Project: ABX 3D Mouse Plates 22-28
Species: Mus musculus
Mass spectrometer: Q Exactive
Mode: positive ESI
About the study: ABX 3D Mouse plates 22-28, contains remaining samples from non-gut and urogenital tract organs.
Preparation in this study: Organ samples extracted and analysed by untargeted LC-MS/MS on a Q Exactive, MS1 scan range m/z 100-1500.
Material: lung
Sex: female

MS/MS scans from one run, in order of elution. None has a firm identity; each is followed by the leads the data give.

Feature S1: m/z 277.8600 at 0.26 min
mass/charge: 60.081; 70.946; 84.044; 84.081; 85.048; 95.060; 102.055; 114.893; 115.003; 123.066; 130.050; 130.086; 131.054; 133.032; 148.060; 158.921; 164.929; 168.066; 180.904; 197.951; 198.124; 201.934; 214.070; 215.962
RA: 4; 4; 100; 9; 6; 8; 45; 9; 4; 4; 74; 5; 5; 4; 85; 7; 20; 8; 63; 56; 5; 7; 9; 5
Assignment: No confident match or formula.

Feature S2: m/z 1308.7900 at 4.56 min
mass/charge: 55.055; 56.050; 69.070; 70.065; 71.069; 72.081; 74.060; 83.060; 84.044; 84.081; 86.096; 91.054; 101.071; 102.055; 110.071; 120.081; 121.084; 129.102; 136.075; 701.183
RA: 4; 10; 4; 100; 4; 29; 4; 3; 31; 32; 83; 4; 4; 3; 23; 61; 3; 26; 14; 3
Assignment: Low-mass fragments fit 136.075 C8H10NO+, 129.102 C6H13N2O+, 120.081 C8H10N+, 110.071 C5H8N3+, 86.096 C5H12N+, 84.081 C5H10N+, 84.044 C4H6NO+, 72.081 C4H10N+, 70.065 C4H8N+, 56.050 C3H6N+.

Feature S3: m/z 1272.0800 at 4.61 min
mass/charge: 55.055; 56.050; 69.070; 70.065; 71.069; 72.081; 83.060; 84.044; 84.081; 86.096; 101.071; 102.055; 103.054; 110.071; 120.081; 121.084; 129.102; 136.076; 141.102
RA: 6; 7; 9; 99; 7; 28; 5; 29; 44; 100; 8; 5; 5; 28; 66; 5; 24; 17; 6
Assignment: Low-mass fragments fit 141.102 C7H13N2O+, 136.076 C8H10NO+, 129.102 C6H13N2O+, 120.081 C8H10N+, 110.071 C5H8N3+, 102.055 C4H8NO2+, 101.071 C4H9N2O+, 86.096 C5H12N+, 84.081 C5H10N+, 84.044 C4H6NO+, 72.081 C4H10N+, 70.065 C4H8N+, 69.070 C5H9+, 56.050 C3H6N+, 55.055 C4H7+.

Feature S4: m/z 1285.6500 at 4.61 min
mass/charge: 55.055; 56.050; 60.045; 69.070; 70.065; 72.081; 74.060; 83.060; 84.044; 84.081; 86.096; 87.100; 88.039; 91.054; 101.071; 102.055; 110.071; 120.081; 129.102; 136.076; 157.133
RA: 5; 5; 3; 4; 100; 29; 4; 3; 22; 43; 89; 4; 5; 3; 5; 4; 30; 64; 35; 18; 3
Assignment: Low-mass fragments fit 136.076 C8H10NO+, 129.102 C6H13N2O+, 120.081 C8H10N+, 110.071 C5H8N3+, 86.096 C5H12N+, 84.081 C5H10N+, 84.044 C4H6NO+, 72.081 C4H10N+, 70.065 C4H8N+.

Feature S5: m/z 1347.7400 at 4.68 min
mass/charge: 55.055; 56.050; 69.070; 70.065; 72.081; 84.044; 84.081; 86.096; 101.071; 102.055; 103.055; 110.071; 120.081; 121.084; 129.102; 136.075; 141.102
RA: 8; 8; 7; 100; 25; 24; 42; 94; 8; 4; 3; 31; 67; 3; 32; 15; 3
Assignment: Low-mass fragments fit 136.075 C8H10NO+, 129.102 C6H13N2O+, 120.081 C8H10N+, 110.071 C5H8N3+, 101.071 C4H9N2O+, 86.096 C5H12N+, 84.081 C5H10N+, 84.044 C4H6NO+, 72.081 C4H10N+, 70.065 C4H8N+, 69.070 C5H9+, 56.050 C3H6N+, 55.055 C4H7+.

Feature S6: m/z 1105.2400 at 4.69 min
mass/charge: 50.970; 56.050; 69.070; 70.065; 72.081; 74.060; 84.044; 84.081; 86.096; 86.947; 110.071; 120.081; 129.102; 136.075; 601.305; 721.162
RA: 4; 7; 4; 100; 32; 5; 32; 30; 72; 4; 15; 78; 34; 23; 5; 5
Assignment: Low-mass fragments fit 136.075 C8H10NO+, 129.102 C6H13N2O+, 120.081 C8H10N+, 110.071 C5H8N3+, 86.096 C5H12N+, 84.081 C5H10N+, 84.044 C4H6NO+, 72.081 C4H10N+, 70.065 C4H8N+, 56.050 C3H6N+.

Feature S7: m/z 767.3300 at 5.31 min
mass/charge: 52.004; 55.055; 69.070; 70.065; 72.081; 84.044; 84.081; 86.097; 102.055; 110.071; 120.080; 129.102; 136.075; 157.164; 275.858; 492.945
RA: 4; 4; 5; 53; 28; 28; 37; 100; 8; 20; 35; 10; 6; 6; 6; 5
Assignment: Low-mass fragments fit 136.075 C8H10NO+, 129.102 C6H13N2O+, 120.080 C8H10N+, 110.071 C5H8N3+, 102.055 C4H8NO2+, 86.097 C5H12N+, 84.081 C5H10N+, 84.044 C4H6NO+, 72.081 C4H10N+, 70.065 C4H8N+, 69.070 C5H9+.

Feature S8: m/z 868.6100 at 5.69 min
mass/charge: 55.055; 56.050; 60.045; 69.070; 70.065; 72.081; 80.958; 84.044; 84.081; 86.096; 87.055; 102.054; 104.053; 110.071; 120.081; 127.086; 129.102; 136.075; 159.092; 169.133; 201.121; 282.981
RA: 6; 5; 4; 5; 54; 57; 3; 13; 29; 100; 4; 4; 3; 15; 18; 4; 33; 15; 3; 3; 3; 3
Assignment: Low-mass fragments fit 136.075 C8H10NO+, 129.102 C6H13N2O+, 120.081 C8H10N+, 110.071 C5H8N3+, 86.096 C5H12N+, 84.081 C5H10N+, 84.044 C4H6NO+, 72.081 C4H10N+, 70.065 C4H8N+, 55.055 C4H7+.
